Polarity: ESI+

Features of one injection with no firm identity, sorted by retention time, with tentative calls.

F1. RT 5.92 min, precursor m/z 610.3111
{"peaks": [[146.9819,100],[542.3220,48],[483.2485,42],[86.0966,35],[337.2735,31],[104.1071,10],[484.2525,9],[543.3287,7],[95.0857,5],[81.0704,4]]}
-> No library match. No formula scored well. Fragments with one fitting formula: 104.1071 C5H14NO+, 86.0966 C5H12N+. Often a marker: 86.0966 (leucine or isoleucine immonium); isomers are possible.

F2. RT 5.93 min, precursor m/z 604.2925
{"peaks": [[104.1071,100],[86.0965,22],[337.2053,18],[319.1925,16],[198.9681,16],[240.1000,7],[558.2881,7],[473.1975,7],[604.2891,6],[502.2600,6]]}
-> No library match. No formula scored well. Fragments with one fitting formula: 104.1071 C5H14NO+, 86.0965 C5H12N+. Often a marker: 104.1071 (choline), 86.0965 (leucine or isoleucine immonium); isomers are possible.

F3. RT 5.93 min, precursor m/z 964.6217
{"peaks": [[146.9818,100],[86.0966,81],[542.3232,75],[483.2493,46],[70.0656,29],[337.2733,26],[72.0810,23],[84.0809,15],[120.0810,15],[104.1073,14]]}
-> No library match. No formula scored well. Fragments with one fitting formula: 120.0810 C8H10N+, 104.1073 C5H14NO+, 86.0966 C5H12N+, 84.0809 C5H10N+, 72.0810 C4H10N+, 70.0656 C4H8N+. Often a marker: 86.0966 (leucine or isoleucine immonium), 84.0809 (lysine or pipecolate immonium), 70.0656 (proline immonium); isomers are possible.

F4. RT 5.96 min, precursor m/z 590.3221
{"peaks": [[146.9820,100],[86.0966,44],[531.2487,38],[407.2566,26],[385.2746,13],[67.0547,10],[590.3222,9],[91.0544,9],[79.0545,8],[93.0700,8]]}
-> A weak lead: LPC 22:6, C30H50NO7P, [M+Na]+.
Peak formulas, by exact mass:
  67.0547 C5H7+
  79.0545 C6H7+
  86.0966 C5H12N+
  91.0544 C7H7+
  93.0700 C7H9+
  146.9820 C2H5NaO4P+
  385.2746 C25H37O3+
  531.2487 C27H41NaO7P+ (loss of C3H9N)
  590.3222 C30H50NNaO7P+ precursor

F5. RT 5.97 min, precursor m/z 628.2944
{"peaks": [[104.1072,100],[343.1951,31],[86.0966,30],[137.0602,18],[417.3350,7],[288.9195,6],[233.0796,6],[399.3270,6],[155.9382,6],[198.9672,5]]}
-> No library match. No formula scored well. Fragments with one fitting formula: 137.0602 C8H9O2+, 104.1072 C5H14NO+, 86.0966 C5H12N+. Often a marker: 104.1072 (choline), 86.0966 (leucine or isoleucine immonium); isomers are possible.

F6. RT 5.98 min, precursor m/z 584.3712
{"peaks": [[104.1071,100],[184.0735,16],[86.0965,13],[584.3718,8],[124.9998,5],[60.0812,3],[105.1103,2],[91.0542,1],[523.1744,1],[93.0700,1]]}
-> Best ion formula, uncertain: C31H55NO7P+. Likely class: Glycerophospholipids.
Peak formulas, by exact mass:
  86.0965 C5H12N+
  104.1071 C5H14NO+
  124.9998 C2H6O4P+
  184.0735 C5H15NO4P+
  584.3718 C31H55NO7P+ precursor

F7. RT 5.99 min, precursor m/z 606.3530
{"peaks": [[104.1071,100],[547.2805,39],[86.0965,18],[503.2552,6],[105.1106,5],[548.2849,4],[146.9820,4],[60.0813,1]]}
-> A weak lead: LPC 23:5, C31H54NO7P, [M+Na]+.
Peak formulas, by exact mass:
  86.0965 C5H12N+
  104.1071 C5H14NO+
  503.2552 C26H41NaO6P+
  547.2805 C28H45NaO7P+ (loss of C3H9N)

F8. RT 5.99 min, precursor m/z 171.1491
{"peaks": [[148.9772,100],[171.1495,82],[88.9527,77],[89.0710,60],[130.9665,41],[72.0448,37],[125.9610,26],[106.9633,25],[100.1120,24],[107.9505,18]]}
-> C9H19N2O+; most likely C9H18N2O as [M+H]+. No structure assigned. Much of the strong signal is not assigned to this ion.

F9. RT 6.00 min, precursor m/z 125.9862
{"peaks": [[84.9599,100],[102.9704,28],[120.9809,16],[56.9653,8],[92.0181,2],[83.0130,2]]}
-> Reads as calcium adduct ion (CaC3H4NO2+).

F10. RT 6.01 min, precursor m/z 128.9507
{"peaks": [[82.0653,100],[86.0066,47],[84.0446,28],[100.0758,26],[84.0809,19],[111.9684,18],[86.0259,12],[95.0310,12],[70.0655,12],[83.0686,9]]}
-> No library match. No formula scored well.

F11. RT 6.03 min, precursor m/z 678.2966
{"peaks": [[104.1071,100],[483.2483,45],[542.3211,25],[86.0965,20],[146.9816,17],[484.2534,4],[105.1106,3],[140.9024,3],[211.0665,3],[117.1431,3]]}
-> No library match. No formula scored well. Fragments with one fitting formula: 104.1071 C5H14NO+, 86.0965 C5H12N+. Often a marker: 104.1071 (choline), 86.0965 (leucine or isoleucine immonium); isomers are possible.

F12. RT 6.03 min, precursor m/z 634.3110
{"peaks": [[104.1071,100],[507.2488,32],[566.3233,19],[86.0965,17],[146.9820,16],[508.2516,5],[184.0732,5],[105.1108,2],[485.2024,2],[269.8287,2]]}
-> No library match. Tentative formulas, best first: C31H50NNaO9P+, score 0.17. Fragments with one fitting formula: 104.1071 C5H14NO+, 86.0965 C5H12N+. Often a marker: 104.1071 (choline); isomers are possible.

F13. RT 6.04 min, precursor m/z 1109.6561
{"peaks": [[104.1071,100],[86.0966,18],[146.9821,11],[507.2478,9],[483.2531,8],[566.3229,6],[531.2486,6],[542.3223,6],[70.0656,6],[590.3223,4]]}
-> Best ion formula, uncertain: C56H100N2NaO14P2+.
Peak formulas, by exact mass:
  70.0656 C4H8N+
  86.0966 C5H12N+
  104.1071 C5H14NO+
  146.9821 C2H5NaO4P+

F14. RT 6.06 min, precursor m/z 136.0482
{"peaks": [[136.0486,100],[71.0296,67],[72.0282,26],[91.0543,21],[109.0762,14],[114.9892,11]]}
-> Best ion formula, uncertain: C4H7N3NaO+. This ion alone may not settle the call.

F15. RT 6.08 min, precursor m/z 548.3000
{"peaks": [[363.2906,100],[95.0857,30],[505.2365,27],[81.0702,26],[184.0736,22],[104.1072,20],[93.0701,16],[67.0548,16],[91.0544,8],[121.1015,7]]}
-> Likely the lipid LPS 20:3 (C26H46NO9P, [M+H]+).
Peak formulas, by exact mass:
  67.0548 C5H7+
  81.0702 C6H9+
  91.0544 C7H7+
  93.0701 C7H9+
  95.0857 C7H11+
  104.1072 C5H14NO+
  121.1015 C9H13+
  184.0736 C5H15NO4P+
  363.2906 C23H39O3+

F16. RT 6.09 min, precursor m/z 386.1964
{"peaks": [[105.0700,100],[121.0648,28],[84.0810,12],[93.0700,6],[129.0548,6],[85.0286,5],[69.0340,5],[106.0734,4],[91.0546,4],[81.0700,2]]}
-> C22H28NO5+; most likely C22H24O5 as [M+NH4]+. No structure assigned.
Peak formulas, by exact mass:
  69.0340 C4H5O+
  85.0286 C4H5O2+
  93.0700 C7H9+
  105.0700 C8H9+
  121.0648 C8H9O+
  129.0548 C6H9O3+
Structure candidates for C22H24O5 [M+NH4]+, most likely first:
  Cc1ccc(C2OCC3OC4COC(c5ccc(C)cc5)OC4C3O2)cc1 (in silico): 0.12
  not listed: 0.88

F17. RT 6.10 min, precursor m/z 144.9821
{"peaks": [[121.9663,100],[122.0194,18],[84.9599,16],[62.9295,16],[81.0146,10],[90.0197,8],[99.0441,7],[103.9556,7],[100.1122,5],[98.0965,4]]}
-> Reads as inorganic or metal-containing ion.

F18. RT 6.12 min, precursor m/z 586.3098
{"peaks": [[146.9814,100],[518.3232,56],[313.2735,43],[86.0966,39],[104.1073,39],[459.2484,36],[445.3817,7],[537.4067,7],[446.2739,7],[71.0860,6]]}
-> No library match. No formula scored well. Fragments with one fitting formula: 104.1073 C5H14NO+, 86.0966 C5H12N+, 71.0860 C5H11+. Often a marker: 104.1073 (choline), 86.0966 (leucine or isoleucine immonium); isomers are possible.

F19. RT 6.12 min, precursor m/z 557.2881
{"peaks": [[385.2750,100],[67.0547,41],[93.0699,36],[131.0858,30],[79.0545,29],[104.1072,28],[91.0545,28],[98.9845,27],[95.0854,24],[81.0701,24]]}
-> A weak lead: LPG 22:6, C28H45O9P, [M+H]+.
Peak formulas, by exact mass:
  67.0547 C5H7+
  79.0545 C6H7+
  81.0701 C6H9+
  91.0545 C7H7+
  93.0699 C7H9+
  95.0854 C7H11+
  98.9845 H4O4P+
  131.0858 C10H11+
  385.2750 C25H37O3+

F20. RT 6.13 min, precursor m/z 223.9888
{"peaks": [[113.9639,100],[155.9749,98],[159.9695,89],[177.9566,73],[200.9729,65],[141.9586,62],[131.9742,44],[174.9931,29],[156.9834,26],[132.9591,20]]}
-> Reads as inorganic or metal-containing ion.

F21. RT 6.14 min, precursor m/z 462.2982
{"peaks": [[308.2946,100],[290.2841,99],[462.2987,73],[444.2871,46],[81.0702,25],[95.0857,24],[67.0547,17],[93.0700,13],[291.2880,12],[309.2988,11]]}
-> Likely the lipid LPE O-18:3 (C23H44NO6P, [M+H]+).
Peak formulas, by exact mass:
  67.0547 C5H7+
  81.0702 C6H9+
  93.0700 C7H9+
  95.0857 C7H11+
  290.2841 C20H36N+
  308.2946 C20H38NO+
  444.2871 C23H43NO5P+ (loss of H2O)
  462.2987 C23H45NO6P+ precursor

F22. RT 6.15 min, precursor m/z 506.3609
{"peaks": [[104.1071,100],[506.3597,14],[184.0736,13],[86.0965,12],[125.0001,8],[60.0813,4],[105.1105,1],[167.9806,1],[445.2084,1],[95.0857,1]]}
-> Likely the lipid LPC O-18:2 (C26H52NO6P, [M+H]+).
Peak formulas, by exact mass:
  60.0813 C3H10N+
  86.0965 C5H12N+
  104.1071 C5H14NO+
  125.0001 C2H6O4P+
  184.0736 C5H15NO4P+
  506.3597 C26H53NO6P+ precursor

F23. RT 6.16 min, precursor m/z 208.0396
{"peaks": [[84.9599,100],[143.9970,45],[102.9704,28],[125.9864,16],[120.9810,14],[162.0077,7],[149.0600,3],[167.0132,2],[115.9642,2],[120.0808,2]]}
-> Reads as calcium adduct ion (CaC7H10N3O2+).

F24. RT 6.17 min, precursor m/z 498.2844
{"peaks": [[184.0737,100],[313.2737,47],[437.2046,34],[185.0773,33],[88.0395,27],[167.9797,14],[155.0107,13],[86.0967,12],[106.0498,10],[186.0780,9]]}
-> A weak lead: LPS 16:0, C22H44NO9P, [M+H]+.
Peak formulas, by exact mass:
  86.0967 C5H12N+
  88.0395 C3H6NO2+
  106.0498 C3H8NO3+
  155.0107 C3H8O5P+
  184.0737 C5H15NO4P+
  313.2737 C19H37O3+

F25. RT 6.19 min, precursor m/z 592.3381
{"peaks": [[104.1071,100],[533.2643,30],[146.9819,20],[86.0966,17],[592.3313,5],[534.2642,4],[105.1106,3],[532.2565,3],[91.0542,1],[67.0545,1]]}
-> A weak lead: LPC 22:5, C30H52NO7P, [M+Na]+.
Peak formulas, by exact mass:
  86.0966 C5H12N+
  104.1071 C5H14NO+
  146.9819 C2H5NaO4P+
  533.2643 C27H43NaO7P+ (loss of C3H9N)
  592.3313 C30H52NNaO7P+ precursor

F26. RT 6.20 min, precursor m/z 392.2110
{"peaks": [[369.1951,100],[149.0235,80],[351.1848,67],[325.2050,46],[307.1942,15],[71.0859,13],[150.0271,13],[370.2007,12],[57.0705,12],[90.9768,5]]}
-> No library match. No formula scored well. Fragments with one fitting formula: 71.0859 C5H11+, 57.0705 C4H9+.

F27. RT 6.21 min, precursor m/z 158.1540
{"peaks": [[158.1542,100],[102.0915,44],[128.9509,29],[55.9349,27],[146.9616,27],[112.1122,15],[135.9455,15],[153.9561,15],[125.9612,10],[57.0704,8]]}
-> C9H20NO+; most likely C9H19NO as [M+H]+. No structure assigned.

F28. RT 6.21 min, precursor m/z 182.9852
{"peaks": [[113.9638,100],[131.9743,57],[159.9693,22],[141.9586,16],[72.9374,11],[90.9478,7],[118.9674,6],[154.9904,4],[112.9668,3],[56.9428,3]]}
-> Reads as inorganic or metal-containing ion.

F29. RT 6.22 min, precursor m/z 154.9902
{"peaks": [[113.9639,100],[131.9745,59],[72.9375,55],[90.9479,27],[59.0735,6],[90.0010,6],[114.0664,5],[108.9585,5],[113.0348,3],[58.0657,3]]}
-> Reads as inorganic or metal-containing ion.

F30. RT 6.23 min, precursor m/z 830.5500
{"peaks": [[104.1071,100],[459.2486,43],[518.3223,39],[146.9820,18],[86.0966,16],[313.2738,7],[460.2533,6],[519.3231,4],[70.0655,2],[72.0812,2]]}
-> Tentatively CCCCCCCCCCCCCCCC(=O)OCC(COP(=O)([O-])OCC[N+](C)(C)C)OC(=O)CCCCCCCC1OOC(CCCCCCCC)O1 or a related isomer (C42H82NO11P, [M+Na]+).
Peak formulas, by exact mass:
  86.0966 C5H12N+
  104.1071 C5H14NO+
  146.9820 C2H5NaO4P+
  313.2738 C19H37O3+
  459.2486 C21H41NaO7P+
  518.3223 C24H50NNaO7P+
Structure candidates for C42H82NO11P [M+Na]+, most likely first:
  CCCCCCCCCCCCCCCC(=O)OCC(COP(=O)([O-])OCC[N+](C)(C)C)OC(=O)CCCCCCCC1OOC(CCCCCCCC)O1: 0.38
  not listed: 0.62
